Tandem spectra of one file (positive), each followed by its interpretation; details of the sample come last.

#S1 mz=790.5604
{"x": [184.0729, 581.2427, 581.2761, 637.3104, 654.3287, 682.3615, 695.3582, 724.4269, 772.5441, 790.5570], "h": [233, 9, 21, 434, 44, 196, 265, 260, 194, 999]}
Best ion formula, uncertain: C42H81NO10P+. This scan alone may not settle the call. tR 208 s.

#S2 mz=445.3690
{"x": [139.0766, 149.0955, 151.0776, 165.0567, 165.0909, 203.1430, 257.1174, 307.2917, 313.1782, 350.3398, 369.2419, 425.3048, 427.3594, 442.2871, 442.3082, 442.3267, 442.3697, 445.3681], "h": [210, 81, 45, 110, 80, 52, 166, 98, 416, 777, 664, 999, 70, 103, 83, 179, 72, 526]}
Best ion formula, uncertain: C29H49O3+. This scan alone may not settle the call. Some main peaks are unassigned, so the spectrum may be mixed. tR 308 s.

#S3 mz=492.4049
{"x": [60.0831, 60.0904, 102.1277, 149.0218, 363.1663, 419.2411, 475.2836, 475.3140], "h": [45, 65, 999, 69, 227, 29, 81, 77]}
Best ion formula, uncertain: C30H54NO4+. This scan alone may not settle the call. Estimated probability 0.77. tR 247 s.

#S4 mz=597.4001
{"x": [219.1736, 236.1617, 250.1788, 266.1725, 341.2375, 342.2391, 351.3082, 362.2982, 369.2894, 383.3303, 408.3096, 444.3807, 553.2544, 562.4968, 580.3713, 597.4010], "h": [999, 35, 68, 26, 25, 24, 121, 24, 46, 30, 67, 50, 497, 21, 45, 374], "assignment": ["C15H23O+", "", "C15H24NO2+", "", "", "", "", "", "C24H37N2O+", "", "C24H42NO4+", "", "", "", "C34H50N3O5+ (NH3 lost)", "C34H53N4O5+ precursor"]}
[M+NH4]+ of C34H49N3O5; best candidate, uncertain: Cn1c(=O)n(Cc2cc(C(C)(C)C)c(O)c(C(C)(C)C)c2)c(=O)n(Cc2cc(C(C)(C)C)c(O)c(C(C)(C)C)c2)c1=O. Estimated probability 0.57. tR 192 s.
Structure candidates for C34H49N3O5 [M+NH4]+, most likely first: Cn1c(=O)n(Cc2cc(C(C)(C)C)c(O)c(C(C)(C)C)c2)c(=O)n(Cc2cc(C(C)(C)C)c(O)c(C(C)(C)C)c2)c1=O (0.57) | not listed (0.43)

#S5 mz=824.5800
{"x": [184.0730, 637.4784, 761.4700, 765.4971, 782.5673, 785.5842, 790.5711, 803.5919, 806.5665, 808.5804, 820.5445, 824.5765], "h": [192, 36, 72, 21, 19, 49, 28, 25, 859, 58, 313, 999], "assignment": ["C5H15NO4P+", "C34H70O8P+", "", "", "", "", "", "", "C46H81NO8P+ (H2O lost)", "", "", "C46H83NO9P+ precursor"]}
Probably PC 38:5;O, C46H82NO9P, as [M+H]+. This scan alone may not settle the call. Estimated probability 0.71. tR 304 s.

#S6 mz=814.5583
{"x": [184.0725, 367.2816, 599.4638, 619.4898, 667.5189, 711.5715, 778.5339, 796.5469, 814.5569], "h": [132, 999, 38, 109, 33, 75, 52, 175, 539], "assignment": ["C5H15NO4P+", "C22H39O4+", "", "C38H67O6+", "", "", "C44H77NO8P+ (2 H2O lost)", "C44H79NO9P+ (H2O lost)", "C44H81NO10P+ precursor"]}
Best ion formula, uncertain: C44H81NO10P+. Estimated probability 0.69. tR 193 s.

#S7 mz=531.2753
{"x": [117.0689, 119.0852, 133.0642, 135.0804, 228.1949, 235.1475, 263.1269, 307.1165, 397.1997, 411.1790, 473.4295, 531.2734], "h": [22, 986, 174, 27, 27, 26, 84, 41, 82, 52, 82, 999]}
Fragments with one fitting formula: 119.0852 C9H11+. Candidate ion formulas, none certain: C33H39O6+ (score 0.32, explains 82%). tR 184 s.

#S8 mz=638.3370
{"x": [215.1431, 223.0514, 271.2052, 279.1139, 335.1761, 397.0598, 453.1209, 509.1825, 565.2443, 619.3250, 621.3063, 622.3608, 622.7659, 622.9319, 623.1265, 623.3156, 623.5229, 638.3326], "h": [76, 108, 162, 158, 239, 74, 224, 573, 707, 70, 999, 152, 69, 128, 123, 98, 74, 130], "assignment": ["C15H19O+", "C11H12O3P+", "C19H27O+", "", "", "C17H19O7P2+", "C21H27O7P2+", "C25H35O7P2+", "C29H43O7P2+ (C4H11N lost)", "", "C33H51O7P2+ (NH3 lost)", "", "", "", "", "", "", "C33H54NO7P2+ precursor"]}
Best ion formula, uncertain: C33H54NO7P2+. Estimated probability 0.59. tR 287 s.
Structure candidates for C33H50O7P2 [M+NH4]+, most likely first: CC(C)(C)c1ccc(OP2OCC3(CO2)COP(=O)(Oc2ccc(C(C)(C)C)cc2C(C)(C)C)OC3)c(C(C)(C)C)c1 (0.39) | not listed (0.61)

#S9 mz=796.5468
{"x": [184.0726, 338.3404, 360.3215, 413.2644, 613.4779, 737.4698, 750.5975, 756.5505, 778.5350, 796.5425], "h": [66, 10, 13, 30, 77, 121, 6, 117, 156, 999], "assignment": ["", "C22H44NO+", "C22H43NNaO+", "", "", "C39H71NaO9P+ (C3H9N lost)", "", "", "C42H78NNaO8P+ (H2O lost)", "C42H80NNaO9P+ precursor"]}
A weak lead: PC 34:2;O, C42H80NO9P, [M+Na]+. This ion alone may not settle the call. Estimated probability 0.68. tR 269 s.

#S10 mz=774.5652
{"x": [184.0735, 756.5501, 758.3475, 774.5603], "h": [296, 999, 23, 534], "assignment": ["C5H15NO4P+", "C42H79NO8P+ (H2O lost)", "", "C42H81NO9P+ precursor"]}
Probably PC 34:2;O, C42H80NO9P, as [M+H]+. Estimated probability 0.75. tR 267 s.

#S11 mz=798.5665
{"x": [149.0228, 167.0338, 184.0729, 279.1586, 365.3236, 381.2965, 391.2835, 413.2655, 559.4697, 753.5237, 762.5383, 771.5330, 771.5693, 780.5517, 798.5588], "h": [109, 36, 319, 41, 23, 265, 529, 445, 31, 53, 40, 44, 71, 999, 446], "assignment": ["C8H5O3+", "", "C5H15NO4P+", "C16H23O4+", "", "", "C24H39O4+", "", "", "", "", "", "", "C44H79NO8P+ (H2O lost)", "C44H81NO9P+ precursor"]}
Ion C44H81NO9P+, likely [M+H]+ of C44H80NO9P; structure open. Estimated probability 0.87. tR 226 s.

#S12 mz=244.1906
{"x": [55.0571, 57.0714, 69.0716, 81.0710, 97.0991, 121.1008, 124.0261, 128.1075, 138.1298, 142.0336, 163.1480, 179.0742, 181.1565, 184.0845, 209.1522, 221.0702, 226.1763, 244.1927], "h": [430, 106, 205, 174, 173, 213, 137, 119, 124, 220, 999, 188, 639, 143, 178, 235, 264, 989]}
Fragments with one fitting formula: 128.1075 C7H14NO+, 81.0710 C6H9+. tR 209 s.

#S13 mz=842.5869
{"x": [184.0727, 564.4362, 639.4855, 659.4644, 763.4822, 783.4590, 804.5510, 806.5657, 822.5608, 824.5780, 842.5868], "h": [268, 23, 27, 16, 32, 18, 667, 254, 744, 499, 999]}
Precursor loses H2O to 824.5780, 2 H2O to 806.5657. tR 242 s.

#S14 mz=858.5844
{"x": [184.0726, 772.5466, 790.5585, 822.5641, 840.5723, 858.5827], "h": [222, 267, 999, 25, 56, 405], "assignment": ["C5H15NO4P+", "C42H79NO9P+ (C4H6O2 lost)", "C42H81NO10P+ (C4H4O lost)", "", "C46H83NO10P+ (H2O lost)", "C46H85NO11P+ precursor"]}
Best ion formula, uncertain: C46H85NO11P+. Estimated probability 0.77. tR 219 s.
Structure candidates for C46H84NO11P [M+H]+, most likely first: CCCCCCCCCCCCCCCCCC(=O)OCC(COP(=O)([O-])OCC[N+](C)(C)C)OC(=O)CCCC=CCC1C2CC(OO2)C1C=CC(O)CCCCC (0.16) | CCC=CCC(O)C=CC1OC(O)CC(O)C1CC=CCCCC(=O)OC(COCCCCCCCCC=CCCCCCCCC)COP(=O)([O-])OCC[N+](C)(C)C (0.04) | CCCCCCC=CCCCCCCCCC=COCC(COP(=O)([O-])OCC[N+](C)(C)C)OC(=O)CCCCC(=O)CC1C(O)CC(O)C1C=CC(O)CCCCC (0.04) | CCCCCCC=CCCCCCCCCC=COC(COC(=O)CCCCC(=O)CC1C(O)CC(O)C1C=CC(O)CCCCC)COP(=O)([O-])OCC[N+](C)(C)C (0.03) | not listed (0.73)

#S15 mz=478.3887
{"x": [88.0765, 88.1121, 149.0224, 167.0339, 187.1077, 191.0731, 279.1603, 383.3007, 383.3355, 383.3527, 391.2845, 436.3439, 450.3373, 478.3864], "h": [96, 999, 683, 169, 24, 97, 150, 50, 202, 25, 645, 516, 46, 84], "assignment": ["C4H10NO+", "C5H14N+", "C8H5O3+", "C8H7O4+", "", "", "C16H23O4+", "", "", "", "C24H39O4+ (C5H13N lost)", "C26H46NO4+ (C3H6 lost)", "", "C29H52NO4+ precursor"]}
Best ion formula, uncertain: C29H52NO4+. Estimated probability 0.83. tR 215 s.

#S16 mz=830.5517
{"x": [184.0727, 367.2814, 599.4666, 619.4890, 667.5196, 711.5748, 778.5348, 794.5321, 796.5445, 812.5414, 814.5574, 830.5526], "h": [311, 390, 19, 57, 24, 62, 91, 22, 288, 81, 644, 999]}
Best ion formula, uncertain: C44H81NO11P+. tR 193 s.

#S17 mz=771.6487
{"x": [149.0222, 163.1475, 173.1314, 191.0720, 209.1524, 209.1700, 226.1798, 228.1922, 244.1904, 279.2296, 327.2867, 341.2337, 391.2829, 424.2830, 557.4464, 575.4700, 711.4851, 771.6503], "h": [912, 416, 549, 262, 265, 294, 424, 325, 784, 588, 632, 245, 269, 999, 544, 819, 582, 401], "assignment": ["C8H5O3+", "C12H19+", "C13H17+", "", "C13H21O2+", "", "", "", "", "C18H31O2+", "C20H39O3+", "C19H33O5+", "C24H39O4+", "C24H40O6+•", "", "C36H63O5+", "", "C49H87O6+ precursor"]}
Best ion formula, uncertain: C49H87O6+. Estimated probability 0.53. tR 187 s.

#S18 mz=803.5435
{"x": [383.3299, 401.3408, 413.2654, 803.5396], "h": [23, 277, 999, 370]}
Best ion formula, uncertain: C48H76NaO8+. Estimated probability 0.88. tR 231 s.

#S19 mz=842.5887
{"x": [184.0729, 635.4637, 674.4382, 759.4548, 786.5153, 800.5770, 806.5668, 818.5804, 824.5786, 842.5877], "h": [251, 68, 52, 79, 17, 96, 374, 588, 636, 999], "assignment": ["C5H15NO4P+", "C34H68O8P+", "C35H65NO9P+", "", "", "C44H83NO9P+ (C2H2O lost)", "C46H81NO8P+ (2 H2O lost)", "", "C46H83NO9P+ (H2O lost)", "C46H85NO10P+ precursor"]}
A weak lead: PC 38:4;O2, C46H84NO10P, [M+H]+. This ion alone may not settle the call. Estimated probability 0.68. tR 257 s.

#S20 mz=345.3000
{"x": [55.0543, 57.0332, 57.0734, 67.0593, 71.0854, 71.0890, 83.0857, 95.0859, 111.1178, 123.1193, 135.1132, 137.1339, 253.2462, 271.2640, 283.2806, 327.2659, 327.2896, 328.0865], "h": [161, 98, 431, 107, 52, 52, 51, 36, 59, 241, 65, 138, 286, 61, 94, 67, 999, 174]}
The ion is C20H41O4+. This scan alone may not settle the call. tR 189 s.

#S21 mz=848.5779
{"x": [184.0723, 514.4578, 638.4506, 657.4862, 665.5074, 675.5393, 697.5234, 764.5556, 772.5464, 780.5066, 781.4781, 789.5008, 822.5927, 830.5671, 840.5577, 848.5750], "h": [52, 22, 43, 8, 89, 8, 138, 5, 166, 5, 31, 140, 21, 67, 246, 999], "assignment": ["", "", "", "", "", "", "", "", "", "", "", "C43H75NaO9P+ (C3H9N lost)", "", "C46H82NNaO8P+ (H2O lost)", "", "C46H84NNaO9P+ precursor"]}
Best ion formula, uncertain: C46H84NNaO9P+. Estimated probability 0.71. tR 312 s.

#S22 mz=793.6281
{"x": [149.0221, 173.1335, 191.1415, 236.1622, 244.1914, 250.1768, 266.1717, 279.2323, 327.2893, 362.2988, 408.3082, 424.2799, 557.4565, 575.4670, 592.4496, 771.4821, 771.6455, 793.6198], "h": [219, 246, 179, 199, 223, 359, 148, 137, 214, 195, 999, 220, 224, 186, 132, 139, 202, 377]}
Fragments with one fitting formula: 173.1335 C13H17+. tR 187 s.

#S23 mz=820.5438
{"x": [184.0727, 185.0757, 326.3414, 350.3404, 597.5032, 637.4777, 721.4933, 761.4702, 762.5237, 780.5546, 802.5814, 820.5488], "h": [59, 7, 12, 10, 12, 109, 9, 162, 10, 230, 56, 999], "assignment": ["", "", "C21H44NO+", "", "", "", "", "C41H71NaO9P+ (C3H9N lost)", "", "", "", "C44H80NNaO9P+ precursor"]}
Ion C44H80NNaO9P+, likely [M+Na]+ of C44H80NO9P; structure open. Estimated probability 0.80. tR 264 s.

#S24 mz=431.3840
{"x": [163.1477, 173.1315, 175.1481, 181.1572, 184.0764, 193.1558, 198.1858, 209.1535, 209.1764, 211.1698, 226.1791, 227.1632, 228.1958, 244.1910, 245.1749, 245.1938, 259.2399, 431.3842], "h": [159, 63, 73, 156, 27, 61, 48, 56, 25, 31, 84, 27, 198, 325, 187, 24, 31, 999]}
Fragments with one fitting formula: 163.1477 C12H19+. Candidate ion formulas, none certain: C24H51N2O4+ (score 0.21, explains 77%). tR 210 s.

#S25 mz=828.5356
{"x": [184.0726, 236.1612, 250.1772, 266.1701, 362.3021, 408.3054, 409.3104, 424.2827, 557.4544, 575.4579, 711.4730, 771.6411, 792.5146, 793.6201, 794.5290, 794.6298, 810.5323, 828.5351], "h": [260, 40, 68, 33, 29, 213, 52, 20, 32, 26, 21, 37, 26, 38, 350, 21, 106, 999], "assignment": ["C5H15NO4P+", "", "", "", "", "", "", "", "C36H61O4+", "C36H64O3P+", "C43H68O6P+", "", "C44H75NO9P+ (2 H2O lost)", "", "", "", "C44H77NO10P+ (H2O lost)", "C44H79NO11P+ precursor"]}
Best ion formula, uncertain: C44H79NO11P+. Class: Glycerophospholipids. Estimated probability 0.55. tR 187 s.

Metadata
Sample origin: Homo sapiens
Study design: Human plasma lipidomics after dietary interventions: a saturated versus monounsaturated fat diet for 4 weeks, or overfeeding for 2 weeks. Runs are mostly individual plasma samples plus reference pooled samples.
Material: plasma
Title: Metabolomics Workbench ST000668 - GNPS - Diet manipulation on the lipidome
